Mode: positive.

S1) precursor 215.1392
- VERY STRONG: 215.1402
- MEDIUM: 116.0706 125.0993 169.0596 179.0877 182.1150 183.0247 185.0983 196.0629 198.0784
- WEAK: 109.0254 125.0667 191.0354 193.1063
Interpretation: Ion formula probably C10H19N2O3+. A better scan would help confirm this. RT 0.6 min.

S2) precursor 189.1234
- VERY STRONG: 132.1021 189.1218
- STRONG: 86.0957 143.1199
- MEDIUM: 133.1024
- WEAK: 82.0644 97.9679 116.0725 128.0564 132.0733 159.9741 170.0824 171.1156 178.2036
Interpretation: [M+H]+ of C8H16N2O3; probably Gly-Leu, CC(C)CC(NC(=O)CN)C(=O)O or a near isomer. Likely class: Carboxylic acids and derivatives. A better scan would help confirm this. RT 1.0 min.
Ranked candidates for C8H16N2O3 [M+H]+: Gly-Leu, CC(C)CC(NC(=O)CN)C(=O)O: 76%; Gly-Ile, CCC(C)C(NC(=O)CN)C(=O)O: 3%; other: 21%
Peak assignments: 189.1218: C8H17N2O3+ (precursor); 132.1021: C6H14NO2+; 86.0957: C5H12N+; 82.0644: C5H8N+

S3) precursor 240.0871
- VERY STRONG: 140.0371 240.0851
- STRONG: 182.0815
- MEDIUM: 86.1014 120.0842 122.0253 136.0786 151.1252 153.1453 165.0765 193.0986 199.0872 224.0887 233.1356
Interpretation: Ion formula probably C11H14NO5+. A better scan would help confirm this. Much of the strong signal is not assigned to this ion. RT 0.6 min.

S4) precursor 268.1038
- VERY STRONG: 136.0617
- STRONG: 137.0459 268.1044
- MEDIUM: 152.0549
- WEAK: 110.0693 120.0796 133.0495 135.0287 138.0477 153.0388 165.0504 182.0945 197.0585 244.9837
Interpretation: Likely formula C10H13N5O4 ([M+H]+, ion C10H14N5O4+). A better scan would help confirm this. RT 0.6 min.
Ranked candidates for C10H13N5O4 [M+H]+: Nc1nc(=O)c2ncn(C3OC(CO)CC3O)c2[nH]1: 6%; 2'-Deoxyguanosine, N=c1nc(O)c2ncn(C3CC(O)C(CO)O3)c2[nH]1: 5%; other: 89%
Peak assignments: 268.1044: C10H14N5O4+ (precursor); 137.0459: C5H5N4O+; 136.0617: C5H6N5+

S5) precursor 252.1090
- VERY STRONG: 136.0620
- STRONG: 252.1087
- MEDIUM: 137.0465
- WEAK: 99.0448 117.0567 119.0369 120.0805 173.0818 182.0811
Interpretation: Tentatively Deoxyadenosine, Nc1ncnc2c1ncn2C1CC(O)C(CO)O1 (C10H13N5O3, [M+H]+). RT 0.9 min.
Ranked candidates for C10H13N5O3 [M+H]+: Deoxyadenosine, Nc1ncnc2c1ncn2C1CC(O)C(CO)O1: 55%; 5'-deoxyadenosine, CC1OC(n2cnc3c(N)ncnc32)C(O)C1O: 5%; other: 40%
Peak assignments: 252.1087: C10H14N5O3+ (precursor); 137.0465: C5H5N4O+; 136.0620: C5H6N5+

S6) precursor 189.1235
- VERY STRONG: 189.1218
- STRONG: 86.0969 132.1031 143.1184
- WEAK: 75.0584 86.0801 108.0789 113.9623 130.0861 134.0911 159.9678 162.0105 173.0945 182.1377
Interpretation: Tentatively Gly-Leu, CC(C)CC(NC(=O)CN)C(=O)O or a related isomer (C8H16N2O3, [M+H]+). RT 0.9 min.

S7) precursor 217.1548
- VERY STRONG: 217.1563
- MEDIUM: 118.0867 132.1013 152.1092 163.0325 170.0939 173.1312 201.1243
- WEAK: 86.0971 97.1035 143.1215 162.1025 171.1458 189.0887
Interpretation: Fragments with one fitting formula: 118.0867 C5H12NO2+. RT 0.8 min.

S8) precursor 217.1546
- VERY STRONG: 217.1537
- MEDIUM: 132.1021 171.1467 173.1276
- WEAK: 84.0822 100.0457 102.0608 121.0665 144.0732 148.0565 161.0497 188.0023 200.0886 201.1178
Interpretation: Ion formula probably C10H21N2O3+. RT 0.8 min.

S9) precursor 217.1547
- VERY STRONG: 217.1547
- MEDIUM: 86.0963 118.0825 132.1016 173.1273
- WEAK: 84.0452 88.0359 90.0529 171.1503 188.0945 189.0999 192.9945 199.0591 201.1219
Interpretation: The ion is C10H21N2O3+. A better scan would help confirm this. RT 1.0 min.

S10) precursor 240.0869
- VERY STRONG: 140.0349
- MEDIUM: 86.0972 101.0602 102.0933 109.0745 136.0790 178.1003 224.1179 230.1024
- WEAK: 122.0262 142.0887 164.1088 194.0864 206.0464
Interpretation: Fragments with one fitting formula: 101.0602 C5H9O2+. RT 0.6 min.

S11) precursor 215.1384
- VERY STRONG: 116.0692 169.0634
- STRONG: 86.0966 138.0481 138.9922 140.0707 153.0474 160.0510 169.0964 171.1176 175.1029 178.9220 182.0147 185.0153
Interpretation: Ion formula probably C10H19N2O3+. This ion alone may not settle the call. Much of the strong signal is not assigned to this ion. RT 0.8 min.

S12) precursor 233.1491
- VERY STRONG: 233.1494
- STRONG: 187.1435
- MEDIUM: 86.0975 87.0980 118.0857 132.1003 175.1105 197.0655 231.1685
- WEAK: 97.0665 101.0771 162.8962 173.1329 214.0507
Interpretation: Ion formula probably C10H21N2O4+. RT 0.8 min.

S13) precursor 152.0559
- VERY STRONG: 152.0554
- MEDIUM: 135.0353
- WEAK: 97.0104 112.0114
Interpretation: Ion formula probably C5H6N5O+. A better scan would help confirm this. RT 0.7 min.

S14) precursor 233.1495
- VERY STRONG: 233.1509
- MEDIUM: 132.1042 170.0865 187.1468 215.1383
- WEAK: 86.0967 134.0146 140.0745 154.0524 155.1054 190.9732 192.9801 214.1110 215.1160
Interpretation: Mass differences fit H2O to 215.1383. Fragments with one fitting formula: 86.0967 C5H12N+. Possible markers: 86.0967 (leucine or isoleucine immonium). RT 0.9 min.

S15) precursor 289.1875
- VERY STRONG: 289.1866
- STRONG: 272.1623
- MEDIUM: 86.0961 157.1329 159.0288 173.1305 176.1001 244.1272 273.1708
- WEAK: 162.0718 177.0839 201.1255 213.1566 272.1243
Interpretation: Fragments with one fitting formula: 86.0961 C5H12N+. Possible markers: 86.0961 (leucine or isoleucine immonium). RT 0.7 min.

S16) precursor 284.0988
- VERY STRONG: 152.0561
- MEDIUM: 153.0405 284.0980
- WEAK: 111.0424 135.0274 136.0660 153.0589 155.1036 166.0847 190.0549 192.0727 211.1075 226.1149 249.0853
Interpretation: Likely formula C10H13N5O5 ([M+H]+, ion C10H14N5O5+). Likely class: Purine nucleosides. RT 0.7 min.
Ranked candidates for C10H13N5O5 [M+H]+: Guanosine, Nc1nc2c(ncn2C2OC(CO)C(O)C2O)c(=O)[nH]1: 26%; other: 74%
Peak assignments: 284.0980: C10H14N5O5+ (precursor); 153.0405: C5H5N4O2+; 152.0561: C5H6N5O+

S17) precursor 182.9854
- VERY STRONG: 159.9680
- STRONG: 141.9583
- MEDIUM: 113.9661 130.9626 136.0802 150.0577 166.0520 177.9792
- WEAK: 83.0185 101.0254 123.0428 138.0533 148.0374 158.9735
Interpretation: Reads as inorganic or metal-containing ion. RT 0.7 min.

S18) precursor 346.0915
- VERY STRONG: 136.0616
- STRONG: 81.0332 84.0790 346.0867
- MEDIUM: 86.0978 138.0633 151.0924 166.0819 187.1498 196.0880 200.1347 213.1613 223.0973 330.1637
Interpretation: Fragments with one fitting formula: 136.0616 C5H6N5+, 81.0332 C5H5O+. Possible markers: 136.0616 (protonated adenine). RT 0.9 min.

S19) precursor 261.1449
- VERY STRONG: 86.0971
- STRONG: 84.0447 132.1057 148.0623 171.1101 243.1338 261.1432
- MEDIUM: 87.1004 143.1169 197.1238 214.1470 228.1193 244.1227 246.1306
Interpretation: The ion is C11H21N2O5+. A better scan would help confirm this. RT 0.6 min.

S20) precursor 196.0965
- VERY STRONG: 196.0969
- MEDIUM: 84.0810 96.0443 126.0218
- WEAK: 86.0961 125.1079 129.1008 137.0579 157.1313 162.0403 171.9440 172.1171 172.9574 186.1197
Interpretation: Ion formula probably C10H14NO3+. RT 0.6 min.

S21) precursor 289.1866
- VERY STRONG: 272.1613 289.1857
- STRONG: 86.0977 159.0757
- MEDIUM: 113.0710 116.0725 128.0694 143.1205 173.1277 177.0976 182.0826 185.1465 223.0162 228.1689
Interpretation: Ion formula probably C12H25N4O4+. RT 0.6 min.

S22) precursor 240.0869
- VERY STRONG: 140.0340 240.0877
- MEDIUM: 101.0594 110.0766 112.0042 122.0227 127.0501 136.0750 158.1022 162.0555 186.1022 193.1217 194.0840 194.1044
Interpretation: Likely formula C11H13NO5 ([M+H]+, ion C11H14NO5+). RT 0.6 min.

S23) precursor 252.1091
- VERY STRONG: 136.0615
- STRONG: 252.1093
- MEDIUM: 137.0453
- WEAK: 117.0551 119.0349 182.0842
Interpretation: Tentatively Deoxyadenosine, Nc1ncnc2c1ncn2C1CC(O)C(CO)O1 (C10H13N5O3, [M+H]+). RT 0.8 min.
Ranked candidates for C10H13N5O3 [M+H]+: Deoxyadenosine, Nc1ncnc2c1ncn2C1CC(O)C(CO)O1: 55%; 5'-deoxyadenosine, CC1OC(n2cnc3c(N)ncnc32)C(O)C1O: 5%; other: 40%
Peak assignments: 252.1093: C10H14N5O3+ (precursor); 137.0453: C5H5N4O+; 136.0615: C5H6N5+; 119.0349: C5H3N4+; 117.0551: C5H9O3+

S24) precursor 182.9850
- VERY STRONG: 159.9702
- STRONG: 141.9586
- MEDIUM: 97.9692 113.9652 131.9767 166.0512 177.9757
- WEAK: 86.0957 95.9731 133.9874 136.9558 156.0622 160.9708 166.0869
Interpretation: Reads as inorganic or metal-containing ion. RT 0.8 min.

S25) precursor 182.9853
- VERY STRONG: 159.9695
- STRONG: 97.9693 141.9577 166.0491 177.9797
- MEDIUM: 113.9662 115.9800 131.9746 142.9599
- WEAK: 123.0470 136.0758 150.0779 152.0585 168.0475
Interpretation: Reads as inorganic or metal-containing ion. RT 0.7 min.

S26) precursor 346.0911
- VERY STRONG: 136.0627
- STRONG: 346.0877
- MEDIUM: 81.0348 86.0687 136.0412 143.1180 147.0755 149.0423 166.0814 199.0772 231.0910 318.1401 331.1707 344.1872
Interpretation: Fragments with one fitting formula: 143.1180 C7H15N2O+. RT 0.9 min.

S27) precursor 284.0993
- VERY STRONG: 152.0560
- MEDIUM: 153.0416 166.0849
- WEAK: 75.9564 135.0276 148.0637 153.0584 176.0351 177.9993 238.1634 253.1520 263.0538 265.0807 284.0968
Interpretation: Likely formula C10H13N5O5 ([M+H]+, ion C10H14N5O5+). RT 0.8 min.
Ranked candidates for C10H13N5O5 [M+H]+: Guanosine, Nc1nc2c(ncn2C2OC(CO)C(O)C2O)c(=O)[nH]1: 13%; Nc1c2ncn(C3OC(CO)C(O)C3O)c2nc[n+]1[O-]: 4%; Crotonoside, Nc1nc(O)nc2c1ncn2C1OC(CO)C(O)C1O: 3%; other: 80%
Peak assignments: 284.0968: C10H14N5O5+ (precursor); 166.0849: C7H10N4O+•; 153.0416: C7H7NO3+•; 152.0560: C5H6N5O+

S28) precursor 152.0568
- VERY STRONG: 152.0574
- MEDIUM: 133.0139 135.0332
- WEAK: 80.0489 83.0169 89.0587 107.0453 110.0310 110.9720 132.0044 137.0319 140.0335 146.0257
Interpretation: The ion is C5H6N5O+. A better scan would help confirm this. RT 0.9 min.

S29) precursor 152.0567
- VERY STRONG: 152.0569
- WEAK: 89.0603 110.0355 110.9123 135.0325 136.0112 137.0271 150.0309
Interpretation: The ion is C5H6N5O+. RT 0.8 min.

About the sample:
Sample origin: Mus musculus
Instrument: maXis
Treatment: saline control
Material: cecum
Project: CalTech murine model autism study
Keywords: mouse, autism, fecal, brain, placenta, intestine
